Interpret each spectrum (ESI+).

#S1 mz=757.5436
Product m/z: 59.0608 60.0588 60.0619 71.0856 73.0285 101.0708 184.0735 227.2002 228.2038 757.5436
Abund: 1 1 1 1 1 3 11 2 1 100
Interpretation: By mass alone: 101.0708 C4H9N2O+, 73.0285 C3H5O2+, 71.0856 C5H11+, 59.0608 C2H7N2+. No confident formula. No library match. RT 565 s.

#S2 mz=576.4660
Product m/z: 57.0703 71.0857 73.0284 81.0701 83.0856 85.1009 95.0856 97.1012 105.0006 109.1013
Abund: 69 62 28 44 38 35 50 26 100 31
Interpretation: C32H66NO5S+; most likely C32H62O5S as [M+NH4]+. No structure assigned. (p = 0.76). RT 594 s.

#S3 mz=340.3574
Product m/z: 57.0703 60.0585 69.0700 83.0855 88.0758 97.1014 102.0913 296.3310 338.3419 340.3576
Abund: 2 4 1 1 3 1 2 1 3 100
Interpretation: The ion is C22H46NO+. Likely class: Fatty Acyls. (p = 0.97). RT 566 s.

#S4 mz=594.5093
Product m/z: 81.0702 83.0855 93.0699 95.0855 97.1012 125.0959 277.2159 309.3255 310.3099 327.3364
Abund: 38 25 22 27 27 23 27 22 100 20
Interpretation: Ion formula probably C36H68NO5+. (p = 0.78). RT 599 s.

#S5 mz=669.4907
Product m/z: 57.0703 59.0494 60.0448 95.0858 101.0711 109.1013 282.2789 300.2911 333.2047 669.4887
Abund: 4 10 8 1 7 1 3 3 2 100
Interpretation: By mass alone: 109.1013 C8H13+, 101.0711 C4H9N2O+, 95.0858 C7H11+, 60.0448 C2H6NO+, 59.0494 C3H7O+, 57.0703 C4H9+. Formula candidates: C34H65N6O7+ (87% of fragment height). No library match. RT 571 s.

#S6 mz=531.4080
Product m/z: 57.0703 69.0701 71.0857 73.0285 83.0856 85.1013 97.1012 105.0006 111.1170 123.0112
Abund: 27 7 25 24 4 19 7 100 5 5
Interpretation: Likely CCCCCCCCCCCCOC(=O)CCSCCC(=O)OCCCCCCC(O)CCCCC or a close isomer (C30H58O5S, [M+H]+). Likely class: Carboxylic acids and derivatives. (p = 0.87). RT 596 s.
Structure candidates for C30H58O5S [M+H]+, most likely first: Didodecyl 3,3'-sulphinylbispropionate, CCCCCCCCCCCCOC(=O)CC[S+]([O-])CCC(=O)OCCCCCCCCCCCC 0.30; CCCCCCCCCCCCOC(=O)CCSCCC(=O)OCCCCCCC(O)CCCCC 0.05; CCCCCCCCCCCCOC(=O)CCSCC(O)C(=O)OCCCCCCCCCCCC 0.04; CC(C)CCCCCCCCCOC(=O)CC[S+]([O-])CCC(=O)OCCCCCCCCCC(C)C (in silico) 0.03; CCCCCCCCCCCCOC(=O)CCSCCC(=O)OCCCCCCCCCCCCO (in silico) 0.03; not listed 0.55

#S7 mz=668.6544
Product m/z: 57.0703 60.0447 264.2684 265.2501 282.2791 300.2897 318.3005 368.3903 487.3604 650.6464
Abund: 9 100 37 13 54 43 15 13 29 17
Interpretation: Probably Cer 42:0;O3, C42H85NO4, as [M+H]+. (p = 0.71). RT 586 s.

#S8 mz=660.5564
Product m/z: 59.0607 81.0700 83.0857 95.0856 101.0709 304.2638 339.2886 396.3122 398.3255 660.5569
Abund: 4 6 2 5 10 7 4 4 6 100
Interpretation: Ion formula probably C41H74NO5+. The call may need more than this one scan. (p = 0.64). RT 594 s.

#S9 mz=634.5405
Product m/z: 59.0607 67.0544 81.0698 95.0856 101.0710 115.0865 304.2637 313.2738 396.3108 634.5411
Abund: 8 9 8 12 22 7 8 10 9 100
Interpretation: By mass alone: 115.0865 C5H11N2O+, 101.0710 C4H9N2O+, 95.0856 C7H11+, 81.0698 C6H9+, 67.0544 C5H7+, 59.0607 C2H7N2+. No confident formula. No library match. RT 597 s.

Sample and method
Listed for the study as a whole: Alternaria sp. CIGOM4, Penicillium echinulatum CONTIG4, Biatriospora sp. CIGOM2, Penicillium sp. CIGOM10
Acquired on: Q Exactive Plus
Extract: methanol-chloroform 1:1, defatted with hexane
Material: fungal solid rice culture extract
Study: SELECTED DEEP SEA SEDIMENT FUNGI CIGOM 20211012
